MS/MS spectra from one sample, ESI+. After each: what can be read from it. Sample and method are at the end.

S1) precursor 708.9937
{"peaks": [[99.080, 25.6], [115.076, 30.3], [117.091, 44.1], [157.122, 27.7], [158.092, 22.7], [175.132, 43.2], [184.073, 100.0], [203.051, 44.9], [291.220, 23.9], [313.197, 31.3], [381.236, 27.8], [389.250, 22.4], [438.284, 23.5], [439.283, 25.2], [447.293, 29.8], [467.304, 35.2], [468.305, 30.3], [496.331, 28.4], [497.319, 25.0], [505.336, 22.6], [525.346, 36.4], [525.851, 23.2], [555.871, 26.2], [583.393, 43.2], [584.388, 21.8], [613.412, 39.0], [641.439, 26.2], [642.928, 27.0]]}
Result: Small ions: 157.122 C9H17O2+, 117.091 C6H13O2+, 115.076 C6H11O2+. No formula scored well. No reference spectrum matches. It comes off at 658 s.

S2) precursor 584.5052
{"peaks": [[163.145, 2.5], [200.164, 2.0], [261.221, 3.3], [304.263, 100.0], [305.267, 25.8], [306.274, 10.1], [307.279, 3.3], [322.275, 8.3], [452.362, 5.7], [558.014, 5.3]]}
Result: Likely formula C38H65NO3 ([M+H]+, ion C38H66NO3+). Estimated probability 0.79. It comes off at 661 s.
Structure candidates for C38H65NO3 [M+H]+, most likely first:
CCC=CCC=CCC=CCCCCCCCC(=O)NCCOC(=O)CCCCCCCC=CCC=CCCCCC (in silico), p=0.11
other, p=0.89
Peaks:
m/z 304.263 C20H34NO+

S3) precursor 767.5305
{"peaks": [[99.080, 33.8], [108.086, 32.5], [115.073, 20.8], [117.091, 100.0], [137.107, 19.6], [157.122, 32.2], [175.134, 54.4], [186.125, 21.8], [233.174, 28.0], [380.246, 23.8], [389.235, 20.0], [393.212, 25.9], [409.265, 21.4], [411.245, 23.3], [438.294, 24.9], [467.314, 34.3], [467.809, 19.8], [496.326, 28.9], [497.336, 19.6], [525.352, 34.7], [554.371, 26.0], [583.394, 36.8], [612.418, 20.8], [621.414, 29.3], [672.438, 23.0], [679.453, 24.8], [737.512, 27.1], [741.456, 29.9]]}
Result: Small ions: 157.122 C9H17O2+, 137.107 C8H13N2+, 99.080 C6H11O+. No formula scored well. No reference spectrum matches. It comes off at 665 s.

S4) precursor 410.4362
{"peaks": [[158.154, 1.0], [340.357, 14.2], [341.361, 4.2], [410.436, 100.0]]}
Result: Likely formula C27H55NO ([M+H]+, ion C27H56NO+). Estimated probability 0.89. It comes off at 671 s.
Structure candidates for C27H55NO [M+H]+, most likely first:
N-[(2R)-2-methylbutyl]docosanamide, CCCCCCCCCCCCCCCCCCCCCC(=O)NCC(C)CC, p=0.14
N-pentyldocosanamide, CCCCCCCCCCCCCCCCCCCCCC(=O)NCCCCC, p=0.08
CCCCCCCCCCCCCCCCCCCCCC(=O)NCCC(C)C (in silico), p=0.04
other, p=0.74
Peaks:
m/z 158.154 C9H20NO+
m/z 340.357 C22H46NO+ loss of C5H10
m/z 410.436 precursor

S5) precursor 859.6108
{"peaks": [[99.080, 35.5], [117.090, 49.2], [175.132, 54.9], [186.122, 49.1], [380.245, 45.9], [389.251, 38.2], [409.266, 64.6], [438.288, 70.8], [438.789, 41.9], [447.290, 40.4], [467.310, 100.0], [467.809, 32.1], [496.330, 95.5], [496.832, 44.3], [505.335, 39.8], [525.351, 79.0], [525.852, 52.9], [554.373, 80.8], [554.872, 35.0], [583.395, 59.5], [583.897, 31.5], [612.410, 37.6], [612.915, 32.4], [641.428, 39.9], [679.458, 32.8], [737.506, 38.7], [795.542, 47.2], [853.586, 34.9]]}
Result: Small ions: 99.080 C6H11O+. No formula scored well. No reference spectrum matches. It comes off at 679 s.

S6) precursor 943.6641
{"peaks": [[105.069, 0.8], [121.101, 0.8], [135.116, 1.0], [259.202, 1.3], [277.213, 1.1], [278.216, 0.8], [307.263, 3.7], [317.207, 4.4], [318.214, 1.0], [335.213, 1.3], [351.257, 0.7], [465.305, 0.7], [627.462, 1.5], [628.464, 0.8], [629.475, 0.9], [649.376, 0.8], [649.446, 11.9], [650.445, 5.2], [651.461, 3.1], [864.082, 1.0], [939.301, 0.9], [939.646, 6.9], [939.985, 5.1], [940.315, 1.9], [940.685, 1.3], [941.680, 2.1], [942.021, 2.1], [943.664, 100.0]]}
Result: Small ions: 135.116 C10H15+, 121.101 C9H13+, 105.069 C8H9+. No formula scored well. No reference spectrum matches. It comes off at 681 s.

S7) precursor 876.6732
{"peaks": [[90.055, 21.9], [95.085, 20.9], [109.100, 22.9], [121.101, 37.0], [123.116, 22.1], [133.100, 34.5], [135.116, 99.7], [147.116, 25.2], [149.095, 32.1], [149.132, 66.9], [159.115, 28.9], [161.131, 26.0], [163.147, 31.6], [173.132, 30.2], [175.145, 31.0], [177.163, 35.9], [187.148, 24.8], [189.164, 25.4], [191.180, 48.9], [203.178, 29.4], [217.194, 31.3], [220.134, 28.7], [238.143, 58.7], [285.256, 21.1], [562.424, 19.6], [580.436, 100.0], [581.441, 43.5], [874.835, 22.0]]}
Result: Small ions: 173.132 C13H17+, 163.147 C12H19+, 161.131 C12H17+, 159.115 C12H15+, 149.132 C11H17+, 147.116 C11H15+, 135.116 C10H15+, 133.100 C10H13+, 123.116 C9H15+, 121.101 C9H13+, 109.100 C8H13+, 95.085 C7H11+, 90.055 C3H8NO2+. No formula scored well. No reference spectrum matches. It comes off at 694 s.

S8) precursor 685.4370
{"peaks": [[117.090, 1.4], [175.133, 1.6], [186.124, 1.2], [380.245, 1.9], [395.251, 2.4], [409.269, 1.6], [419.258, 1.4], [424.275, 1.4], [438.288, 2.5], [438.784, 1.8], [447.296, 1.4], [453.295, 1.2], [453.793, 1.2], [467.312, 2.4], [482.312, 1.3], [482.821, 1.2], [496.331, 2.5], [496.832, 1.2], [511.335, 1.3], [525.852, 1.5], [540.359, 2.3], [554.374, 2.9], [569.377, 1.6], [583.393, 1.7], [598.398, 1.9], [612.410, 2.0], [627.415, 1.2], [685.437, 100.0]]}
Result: Ion formula C42H63NaO4P+; adduct and structure open. Another ion of the same compound would help confirm this. It comes off at 704 s.

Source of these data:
Source given for the study: food metagenome
MS platform: maXis
Preparation in this study: Ethanol extraction of food samples; C18 reversed-phase UHPLC on a Bruker maXis Impact, positive-mode LC-MS/MS.
Material: pine nuts from club med salad
Method: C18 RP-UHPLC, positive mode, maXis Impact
Extract: ethanol
Food group: Pine_nuts_Pignolias
Data set: GFOP - Food - Plate15 grain
Keywords: Global FoodOmics, GFOP, food, grain, metabolome, microbiome
Repository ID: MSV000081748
